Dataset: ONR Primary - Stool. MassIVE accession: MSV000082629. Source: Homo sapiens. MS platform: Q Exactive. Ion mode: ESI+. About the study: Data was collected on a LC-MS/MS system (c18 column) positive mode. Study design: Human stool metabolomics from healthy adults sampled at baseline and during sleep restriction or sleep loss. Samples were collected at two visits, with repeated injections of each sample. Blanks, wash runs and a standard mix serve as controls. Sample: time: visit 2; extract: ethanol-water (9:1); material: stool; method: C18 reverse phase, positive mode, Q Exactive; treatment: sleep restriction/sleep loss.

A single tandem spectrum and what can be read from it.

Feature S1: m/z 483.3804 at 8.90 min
(483.379,100) (C30H52NaO3+ (precursor))
(477.133,7)
(465.371,11) (C30H50NaO2+)
(451.353,12) (C29H48NaO2+)
(331.261,97) (C20H36NaO2+)
(308.938,7)
(246.719,7)
(83.086,8) (C6H11+)
Interpretation: Likely formula C30H52O3 ([M+Na]+, ion C30H52NaO3+).
Chance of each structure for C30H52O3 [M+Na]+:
  Protopanaxadiol, CC(C)=CCCC(C)(O)C1CCC2(C)C1C(O)CC1C3(C)CCC(O)C(C)(C)C3CCC12C 0.15
  none of these 0.85
